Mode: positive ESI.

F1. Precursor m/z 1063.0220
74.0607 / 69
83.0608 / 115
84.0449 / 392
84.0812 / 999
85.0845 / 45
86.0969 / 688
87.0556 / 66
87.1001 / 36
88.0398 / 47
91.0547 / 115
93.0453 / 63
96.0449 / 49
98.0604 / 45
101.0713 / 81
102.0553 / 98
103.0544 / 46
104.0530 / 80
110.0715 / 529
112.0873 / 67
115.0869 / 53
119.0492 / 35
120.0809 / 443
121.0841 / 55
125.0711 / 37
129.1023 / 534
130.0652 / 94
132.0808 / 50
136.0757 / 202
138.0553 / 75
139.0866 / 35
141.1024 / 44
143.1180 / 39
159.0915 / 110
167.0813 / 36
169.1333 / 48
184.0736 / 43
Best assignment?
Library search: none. Formula: undetermined. By mass alone: 138.0553 C7H8NO2+, 136.0757 C8H10NO+, 130.0652 C9H8N+, 129.1023 C6H13N2O+, 120.0809 C8H10N+, 115.0869 C5H11N2O+, 112.0873 C5H10N3+, 110.0715 C5H8N3+, 102.0553 C4H8NO2+, 101.0713 C4H9N2O+, 93.0453 C5H5N2+, 91.0547 C7H7+, 87.0556 C3H7N2O+, 86.0969 C5H12N+, 84.0812 C5H10N+, 84.0449 C4H6NO+, 83.0608 C4H7N2+, 74.0607 C3H8NO+. Possible markers: 136.0757 (tyrosine immonium), 120.0809 (phenylalanine immonium), 110.0715 (histidine immonium). Elutes at 353 s.

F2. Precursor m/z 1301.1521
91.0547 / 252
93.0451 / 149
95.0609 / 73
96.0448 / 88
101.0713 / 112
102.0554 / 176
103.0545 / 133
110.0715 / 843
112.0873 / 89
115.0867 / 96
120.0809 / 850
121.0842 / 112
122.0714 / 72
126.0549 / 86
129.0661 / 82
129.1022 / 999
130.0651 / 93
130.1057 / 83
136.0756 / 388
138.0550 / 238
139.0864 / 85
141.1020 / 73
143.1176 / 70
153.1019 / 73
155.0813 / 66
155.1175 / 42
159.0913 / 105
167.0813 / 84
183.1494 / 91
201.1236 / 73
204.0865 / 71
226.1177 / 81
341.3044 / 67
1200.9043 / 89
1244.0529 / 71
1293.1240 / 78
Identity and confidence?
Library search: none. Formula: undetermined. By mass alone: 138.0550 C7H8NO2+, 136.0756 C8H10NO+, 130.0651 C9H8N+, 129.1022 C6H13N2O+, 129.0661 C5H9N2O2+, 126.0549 C6H8NO2+, 122.0714 C6H8N3+, 120.0809 C8H10N+, 115.0867 C5H11N2O+, 112.0873 C5H10N3+, 110.0715 C5H8N3+, 103.0545 C8H7+, 102.0554 C4H8NO2+, 101.0713 C4H9N2O+, 96.0448 C5H6NO+, 95.0609 C5H7N2+, 93.0451 C5H5N2+, 91.0547 C7H7+. Possible markers: 136.0756 (tyrosine immonium), 120.0809 (phenylalanine immonium), 110.0715 (histidine immonium). Elutes at 355 s.

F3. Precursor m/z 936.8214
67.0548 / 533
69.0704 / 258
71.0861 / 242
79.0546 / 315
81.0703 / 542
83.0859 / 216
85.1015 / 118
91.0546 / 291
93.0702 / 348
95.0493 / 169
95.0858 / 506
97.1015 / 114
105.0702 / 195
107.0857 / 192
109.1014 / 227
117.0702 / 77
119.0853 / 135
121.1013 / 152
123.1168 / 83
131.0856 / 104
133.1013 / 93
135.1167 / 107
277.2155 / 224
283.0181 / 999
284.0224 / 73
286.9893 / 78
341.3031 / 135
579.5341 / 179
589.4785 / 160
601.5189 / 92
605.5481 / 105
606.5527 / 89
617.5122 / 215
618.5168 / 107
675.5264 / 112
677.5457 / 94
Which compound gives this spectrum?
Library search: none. Formula: undetermined. By mass alone: 135.1167 C10H15+, 133.1013 C10H13+, 131.0856 C10H11+, 123.1168 C9H15+, 121.1013 C9H13+, 119.0853 C9H11+, 117.0702 C9H9+, 109.1014 C8H13+, 107.0857 C8H11+, 105.0702 C8H9+, 97.1015 C7H13+, 95.0858 C7H11+, 95.0493 C6H7O+, 93.0702 C7H9+, 91.0546 C7H7+, 85.1015 C6H13+, 83.0859 C6H11+, 81.0703 C6H9+, 79.0546 C6H7+, 71.0861 C5H11+, 69.0704 C5H9+, 67.0548 C5H7+. Possible markers: 91.0546 (benzyl or tropylium). Elutes at 335 s.

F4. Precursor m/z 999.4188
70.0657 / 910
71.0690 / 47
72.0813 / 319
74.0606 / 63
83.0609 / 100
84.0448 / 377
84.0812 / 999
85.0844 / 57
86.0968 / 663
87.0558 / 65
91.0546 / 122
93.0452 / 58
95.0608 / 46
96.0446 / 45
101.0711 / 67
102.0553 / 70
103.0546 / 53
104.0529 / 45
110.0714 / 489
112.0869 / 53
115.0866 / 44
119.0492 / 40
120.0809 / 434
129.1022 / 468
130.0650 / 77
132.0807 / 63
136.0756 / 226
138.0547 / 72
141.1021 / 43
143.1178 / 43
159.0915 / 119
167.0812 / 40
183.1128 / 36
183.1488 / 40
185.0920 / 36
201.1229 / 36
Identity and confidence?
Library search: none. Formula: undetermined. By mass alone: 136.0756 C8H10NO+, 132.0807 C9H10N+, 130.0650 C9H8N+, 129.1022 C6H13N2O+, 120.0809 C8H10N+, 112.0869 C5H10N3+, 110.0714 C5H8N3+, 103.0546 C8H7+, 102.0553 C4H8NO2+, 101.0711 C4H9N2O+, 93.0452 C5H5N2+, 91.0546 C7H7+, 87.0558 C3H7N2O+, 86.0968 C5H12N+, 84.0812 C5H10N+, 84.0448 C4H6NO+, 83.0609 C4H7N2+, 74.0606 C3H8NO+, 72.0813 C4H10N+, 70.0657 C4H8N+. Possible markers: 136.0756 (tyrosine immonium), 120.0809 (phenylalanine immonium), 110.0714 (histidine immonium). Elutes at 359 s.

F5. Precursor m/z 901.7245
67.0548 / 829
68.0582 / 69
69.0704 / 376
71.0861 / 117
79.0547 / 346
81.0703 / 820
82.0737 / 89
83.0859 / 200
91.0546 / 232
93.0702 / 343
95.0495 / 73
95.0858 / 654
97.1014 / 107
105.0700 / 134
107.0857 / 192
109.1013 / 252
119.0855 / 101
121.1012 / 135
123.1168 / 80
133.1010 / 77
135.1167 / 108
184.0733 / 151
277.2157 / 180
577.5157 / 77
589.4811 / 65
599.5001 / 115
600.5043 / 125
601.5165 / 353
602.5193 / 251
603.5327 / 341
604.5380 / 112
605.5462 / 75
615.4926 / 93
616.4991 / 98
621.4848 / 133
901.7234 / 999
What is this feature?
Tentative composition C57H98NaO6+. Elutes at 322 s.
Annotated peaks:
- 67.0548: C5H7+
- 69.0704: C5H9+
- 71.0861: C5H11+
- 79.0547: C6H7+
- 81.0703: C6H9+
- 83.0859: C6H11+
- 91.0546: C7H7+
- 93.0702: C7H9+
- 95.0495: C6H7O+
- 95.0858: C7H11+
- 97.1014: C7H13+
- 105.0700: C8H9+
- 107.0857: C8H11+
- 109.1013: C8H13+
- 119.0855: C9H11+
- 121.1012: C9H13+
- 123.1168: C9H15+
- 133.1010: C10H13+
- 135.1167: C10H15+
- 184.0733: C9H12O4+•
- 589.4811: C35H66NaO5+
- 601.5165: C37H70NaO4+
- 603.5327: C37H72NaO4+
- 901.7234: C57H98NaO6+ precursor

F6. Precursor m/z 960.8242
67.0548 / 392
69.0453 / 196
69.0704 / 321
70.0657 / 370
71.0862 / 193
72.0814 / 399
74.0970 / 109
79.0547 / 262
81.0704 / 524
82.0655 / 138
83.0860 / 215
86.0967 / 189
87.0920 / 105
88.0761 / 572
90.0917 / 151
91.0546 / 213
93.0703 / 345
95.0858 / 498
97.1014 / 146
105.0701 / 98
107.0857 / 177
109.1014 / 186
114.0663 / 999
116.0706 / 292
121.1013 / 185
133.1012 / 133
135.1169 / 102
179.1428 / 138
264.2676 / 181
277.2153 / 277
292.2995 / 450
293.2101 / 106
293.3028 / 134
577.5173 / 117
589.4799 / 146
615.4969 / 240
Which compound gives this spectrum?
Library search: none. Formula: undetermined. By mass alone: 135.1169 C10H15+, 133.1012 C10H13+, 121.1013 C9H13+, 116.0706 C5H10NO2+, 114.0663 C4H8N3O+, 109.1014 C8H13+, 107.0857 C8H11+, 105.0701 C8H9+, 97.1014 C7H13+, 95.0858 C7H11+, 93.0703 C7H9+, 91.0546 C7H7+, 90.0917 C4H12NO+, 88.0761 C4H10NO+, 87.0920 C4H11N2+, 86.0967 C5H12N+, 83.0860 C6H11+, 82.0655 C5H8N+, 81.0704 C6H9+, 79.0547 C6H7+, 74.0970 C4H12N+, 72.0814 C4H10N+, 71.0862 C5H11+, 70.0657 C4H8N+, 69.0704 C5H9+, 69.0453 C3H5N2+, 67.0548 C5H7+. Possible markers: 91.0546 (benzyl or tropylium), 86.0967 (leucine or isoleucine immonium), 70.0657 (proline immonium). Elutes at 318 s.

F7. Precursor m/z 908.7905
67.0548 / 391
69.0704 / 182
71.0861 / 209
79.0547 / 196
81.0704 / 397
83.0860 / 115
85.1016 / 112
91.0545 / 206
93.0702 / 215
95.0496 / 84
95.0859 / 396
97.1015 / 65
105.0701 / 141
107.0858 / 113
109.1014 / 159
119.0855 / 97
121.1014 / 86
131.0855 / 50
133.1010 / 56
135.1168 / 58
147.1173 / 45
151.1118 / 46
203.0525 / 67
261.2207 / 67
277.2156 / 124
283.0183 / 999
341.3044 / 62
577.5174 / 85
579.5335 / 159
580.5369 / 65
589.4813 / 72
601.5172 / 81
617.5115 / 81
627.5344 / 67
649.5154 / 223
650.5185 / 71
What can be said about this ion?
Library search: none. Formula: undetermined. By mass alone: 135.1168 C10H15+, 121.1014 C9H13+, 119.0855 C9H11+, 109.1014 C8H13+, 107.0858 C8H11+, 105.0701 C8H9+, 97.1015 C7H13+, 95.0859 C7H11+, 95.0496 C6H7O+, 93.0702 C7H9+, 91.0545 C7H7+, 85.1016 C6H13+, 83.0860 C6H11+, 81.0704 C6H9+, 79.0547 C6H7+, 71.0861 C5H11+, 69.0704 C5H9+, 67.0548 C5H7+. Possible markers: 91.0545 (benzyl or tropylium). Elutes at 314 s.

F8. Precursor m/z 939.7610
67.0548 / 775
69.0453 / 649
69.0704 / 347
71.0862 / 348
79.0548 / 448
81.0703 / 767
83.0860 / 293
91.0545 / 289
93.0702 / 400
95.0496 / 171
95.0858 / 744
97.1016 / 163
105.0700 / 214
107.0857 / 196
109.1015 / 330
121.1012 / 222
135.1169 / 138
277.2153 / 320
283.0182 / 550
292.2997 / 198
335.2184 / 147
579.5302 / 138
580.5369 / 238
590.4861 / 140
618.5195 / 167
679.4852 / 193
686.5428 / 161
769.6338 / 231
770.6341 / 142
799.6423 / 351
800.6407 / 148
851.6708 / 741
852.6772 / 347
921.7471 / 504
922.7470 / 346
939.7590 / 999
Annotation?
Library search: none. Formula: undetermined. By mass alone: 135.1169 C10H15+, 121.1012 C9H13+, 109.1015 C8H13+, 107.0857 C8H11+, 105.0700 C8H9+, 97.1016 C7H13+, 95.0858 C7H11+, 95.0496 C6H7O+, 93.0702 C7H9+, 91.0545 C7H7+, 83.0860 C6H11+, 81.0703 C6H9+, 79.0548 C6H7+, 71.0862 C5H11+, 69.0704 C5H9+, 69.0453 C3H5N2+, 67.0548 C5H7+. Possible markers: 91.0545 (benzyl or tropylium). Elutes at 334 s.

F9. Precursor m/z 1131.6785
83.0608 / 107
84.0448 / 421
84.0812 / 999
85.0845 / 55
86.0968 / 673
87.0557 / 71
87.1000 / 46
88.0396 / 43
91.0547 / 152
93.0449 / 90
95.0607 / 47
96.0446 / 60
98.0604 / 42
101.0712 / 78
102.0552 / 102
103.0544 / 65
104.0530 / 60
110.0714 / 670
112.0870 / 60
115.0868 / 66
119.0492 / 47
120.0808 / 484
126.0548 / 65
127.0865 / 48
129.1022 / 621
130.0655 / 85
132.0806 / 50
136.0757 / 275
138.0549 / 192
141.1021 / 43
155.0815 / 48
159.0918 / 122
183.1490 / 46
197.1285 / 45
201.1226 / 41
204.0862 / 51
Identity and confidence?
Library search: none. Formula: undetermined. By mass alone: 159.0918 C10H11N2+, 138.0549 C7H8NO2+, 136.0757 C8H10NO+, 130.0655 C9H8N+, 129.1022 C6H13N2O+, 126.0548 C6H8NO2+, 120.0808 C8H10N+, 115.0868 C5H11N2O+, 112.0870 C5H10N3+, 110.0714 C5H8N3+, 103.0544 C8H7+, 102.0552 C4H8NO2+, 101.0712 C4H9N2O+, 96.0446 C5H6NO+, 93.0449 C5H5N2+, 91.0547 C7H7+, 87.0557 C3H7N2O+, 86.0968 C5H12N+, 84.0812 C5H10N+, 84.0448 C4H6NO+, 83.0608 C4H7N2+. Possible markers: 136.0757 (tyrosine immonium), 120.0808 (phenylalanine immonium), 110.0714 (histidine immonium). Elutes at 357 s.

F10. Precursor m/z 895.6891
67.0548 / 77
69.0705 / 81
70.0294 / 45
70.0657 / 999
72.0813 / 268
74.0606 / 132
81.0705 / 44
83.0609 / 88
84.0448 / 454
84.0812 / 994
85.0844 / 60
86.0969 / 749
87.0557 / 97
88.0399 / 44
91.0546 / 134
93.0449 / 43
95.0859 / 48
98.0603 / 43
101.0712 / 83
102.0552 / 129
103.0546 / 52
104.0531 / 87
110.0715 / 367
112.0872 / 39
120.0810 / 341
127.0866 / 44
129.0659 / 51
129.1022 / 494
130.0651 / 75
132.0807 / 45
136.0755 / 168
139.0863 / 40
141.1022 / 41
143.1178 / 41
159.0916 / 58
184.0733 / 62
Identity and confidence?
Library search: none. Formula: undetermined. By mass alone: 159.0916 C10H11N2+, 136.0755 C8H10NO+, 130.0651 C9H8N+, 129.1022 C6H13N2O+, 129.0659 C5H9N2O2+, 120.0810 C8H10N+, 110.0715 C5H8N3+, 103.0546 C8H7+, 102.0552 C4H8NO2+, 101.0712 C4H9N2O+, 91.0546 C7H7+, 87.0557 C3H7N2O+, 86.0969 C5H12N+, 84.0812 C5H10N+, 84.0448 C4H6NO+, 83.0609 C4H7N2+, 74.0606 C3H8NO+, 72.0813 C4H10N+, 70.0657 C4H8N+, 69.0705 C5H9+, 67.0548 C5H7+. Possible markers: 136.0755 (tyrosine immonium), 120.0810 (phenylalanine immonium), 110.0715 (histidine immonium). Elutes at 351 s.

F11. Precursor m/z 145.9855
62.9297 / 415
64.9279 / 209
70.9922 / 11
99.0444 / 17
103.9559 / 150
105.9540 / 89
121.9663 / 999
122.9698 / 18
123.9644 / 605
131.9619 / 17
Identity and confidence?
Likely inorganic or metal-containing ion. (p = 0.80). Elutes at 354 s.

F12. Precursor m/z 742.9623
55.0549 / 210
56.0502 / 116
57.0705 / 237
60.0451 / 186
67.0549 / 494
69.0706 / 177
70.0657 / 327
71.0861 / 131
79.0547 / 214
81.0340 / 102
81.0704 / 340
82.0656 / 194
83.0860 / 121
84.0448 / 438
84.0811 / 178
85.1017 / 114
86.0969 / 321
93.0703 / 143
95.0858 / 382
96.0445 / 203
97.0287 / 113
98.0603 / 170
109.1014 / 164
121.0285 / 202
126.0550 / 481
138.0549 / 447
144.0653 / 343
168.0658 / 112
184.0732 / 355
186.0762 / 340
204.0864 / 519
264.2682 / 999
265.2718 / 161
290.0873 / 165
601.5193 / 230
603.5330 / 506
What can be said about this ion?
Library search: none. Formula: undetermined. By mass alone: 168.0658 C8H10NO3+, 138.0549 C7H8NO2+, 126.0550 C6H8NO2+, 109.1014 C8H13+, 98.0603 C5H8NO+, 97.0287 C5H5O2+, 96.0445 C5H6NO+, 95.0858 C7H11+, 93.0703 C7H9+, 86.0969 C5H12N+, 85.1017 C6H13+, 84.0811 C5H10N+, 84.0448 C4H6NO+, 83.0860 C6H11+, 82.0656 C5H8N+, 81.0704 C6H9+, 81.0340 C5H5O+, 79.0547 C6H7+, 71.0861 C5H11+, 70.0657 C4H8N+, 67.0549 C5H7+, 57.0705 C4H9+. Possible markers: 84.0811 (lysine or pipecolate immonium), 84.0448 (glutamate or glutamine fragment), 70.0657 (proline immonium). Elutes at 346 s.

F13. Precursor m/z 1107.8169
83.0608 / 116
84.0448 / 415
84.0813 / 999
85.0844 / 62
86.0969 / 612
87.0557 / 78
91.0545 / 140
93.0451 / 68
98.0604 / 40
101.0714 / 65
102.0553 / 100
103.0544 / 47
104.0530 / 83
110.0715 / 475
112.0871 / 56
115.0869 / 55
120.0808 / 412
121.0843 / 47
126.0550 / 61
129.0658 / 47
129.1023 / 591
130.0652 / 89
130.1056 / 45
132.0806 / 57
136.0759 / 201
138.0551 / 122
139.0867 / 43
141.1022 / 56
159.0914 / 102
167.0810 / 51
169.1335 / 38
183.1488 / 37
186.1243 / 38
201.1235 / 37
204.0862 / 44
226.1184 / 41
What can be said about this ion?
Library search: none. Formula: undetermined. By mass alone: 141.1022 C7H13N2O+, 138.0551 C7H8NO2+, 136.0759 C8H10NO+, 132.0806 C9H10N+, 130.0652 C9H8N+, 129.1023 C6H13N2O+, 126.0550 C6H8NO2+, 120.0808 C8H10N+, 115.0869 C5H11N2O+, 112.0871 C5H10N3+, 110.0715 C5H8N3+, 102.0553 C4H8NO2+, 101.0714 C4H9N2O+, 93.0451 C5H5N2+, 91.0545 C7H7+, 87.0557 C3H7N2O+, 86.0969 C5H12N+, 84.0813 C5H10N+, 84.0448 C4H6NO+, 83.0608 C4H7N2+. Possible markers: 136.0759 (tyrosine immonium), 120.0808 (phenylalanine immonium), 110.0715 (histidine immonium). Elutes at 356 s.

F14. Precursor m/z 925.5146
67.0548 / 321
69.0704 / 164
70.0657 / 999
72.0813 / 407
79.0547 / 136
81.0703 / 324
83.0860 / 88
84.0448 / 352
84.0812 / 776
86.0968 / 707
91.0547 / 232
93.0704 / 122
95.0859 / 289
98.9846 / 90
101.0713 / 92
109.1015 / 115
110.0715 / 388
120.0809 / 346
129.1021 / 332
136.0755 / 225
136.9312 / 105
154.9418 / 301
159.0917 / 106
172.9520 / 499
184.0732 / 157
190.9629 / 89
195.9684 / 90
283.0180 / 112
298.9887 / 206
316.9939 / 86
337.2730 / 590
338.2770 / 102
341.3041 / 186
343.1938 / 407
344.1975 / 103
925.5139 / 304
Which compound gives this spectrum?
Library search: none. Formula: undetermined. By mass alone: 159.0917 C10H11N2+, 136.0755 C8H10NO+, 129.1021 C6H13N2O+, 120.0809 C8H10N+, 110.0715 C5H8N3+, 109.1015 C8H13+, 101.0713 C4H9N2O+, 95.0859 C7H11+, 93.0704 C7H9+, 91.0547 C7H7+, 86.0968 C5H12N+, 84.0812 C5H10N+, 84.0448 C4H6NO+, 83.0860 C6H11+, 81.0703 C6H9+, 79.0547 C6H7+, 72.0813 C4H10N+, 70.0657 C4H8N+, 69.0704 C5H9+, 67.0548 C5H7+. Possible markers: 136.0755 (tyrosine immonium), 120.0809 (phenylalanine immonium), 110.0715 (histidine immonium). Elutes at 347 s.

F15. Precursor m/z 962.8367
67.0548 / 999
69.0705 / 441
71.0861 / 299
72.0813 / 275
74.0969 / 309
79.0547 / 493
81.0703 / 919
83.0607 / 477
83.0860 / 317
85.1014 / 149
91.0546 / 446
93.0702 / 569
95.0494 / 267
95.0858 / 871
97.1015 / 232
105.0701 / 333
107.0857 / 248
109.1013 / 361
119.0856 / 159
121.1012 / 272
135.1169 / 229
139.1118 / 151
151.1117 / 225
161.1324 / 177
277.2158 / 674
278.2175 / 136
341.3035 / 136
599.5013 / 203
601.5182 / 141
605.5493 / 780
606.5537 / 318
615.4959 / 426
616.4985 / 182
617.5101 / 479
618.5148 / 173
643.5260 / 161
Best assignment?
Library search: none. Formula: undetermined. By mass alone: 161.1324 C12H17+, 151.1117 C10H15O+, 139.1118 C9H15O+, 135.1169 C10H15+, 121.1012 C9H13+, 119.0856 C9H11+, 109.1013 C8H13+, 107.0857 C8H11+, 105.0701 C8H9+, 97.1015 C7H13+, 95.0858 C7H11+, 95.0494 C6H7O+, 93.0702 C7H9+, 91.0546 C7H7+, 85.1014 C6H13+, 83.0860 C6H11+, 83.0607 C4H7N2+, 81.0703 C6H9+, 79.0547 C6H7+, 74.0969 C4H12N+, 72.0813 C4H10N+, 71.0861 C5H11+, 69.0705 C5H9+, 67.0548 C5H7+. Possible markers: 91.0546 (benzyl or tropylium). Elutes at 330 s.

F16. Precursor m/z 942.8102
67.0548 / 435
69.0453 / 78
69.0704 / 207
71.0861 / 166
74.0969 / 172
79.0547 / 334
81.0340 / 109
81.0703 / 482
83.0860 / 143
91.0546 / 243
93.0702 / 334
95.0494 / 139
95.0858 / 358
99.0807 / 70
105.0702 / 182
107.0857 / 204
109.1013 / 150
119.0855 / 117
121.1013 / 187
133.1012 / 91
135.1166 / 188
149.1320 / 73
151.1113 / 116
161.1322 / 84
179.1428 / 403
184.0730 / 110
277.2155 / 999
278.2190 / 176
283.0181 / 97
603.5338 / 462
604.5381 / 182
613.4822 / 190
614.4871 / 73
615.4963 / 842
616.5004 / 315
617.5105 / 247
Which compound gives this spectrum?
Tentative composition C59H108NO7+. (p = 0.54). Elutes at 333 s.
Annotated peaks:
- 67.0548: C5H7+
- 69.0704: C5H9+
- 71.0861: C5H11+
- 79.0547: C6H7+
- 81.0340: C5H5O+
- 81.0703: C6H9+
- 83.0860: C6H11+
- 91.0546: C7H7+
- 93.0702: C7H9+
- 95.0494: C6H7O+
- 95.0858: C7H11+
- 99.0807: C6H11O+
- 105.0702: C8H9+
- 107.0857: C8H11+
- 109.1013: C8H13+
- 119.0855: C9H11+
- 121.1013: C9H13+
- 133.1012: C10H13+
- 135.1166: C10H15+
- 149.1320: C11H17+
- 151.1113: C10H15O+
- 161.1322: C12H17+
- 179.1428: C12H19O+
- 184.0730: C9H12O4+•
- 613.4822: C39H65O5+

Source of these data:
Acquired on: Q Exactive Plus
Method: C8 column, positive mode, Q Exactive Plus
Run type: pooled QC
Dataset: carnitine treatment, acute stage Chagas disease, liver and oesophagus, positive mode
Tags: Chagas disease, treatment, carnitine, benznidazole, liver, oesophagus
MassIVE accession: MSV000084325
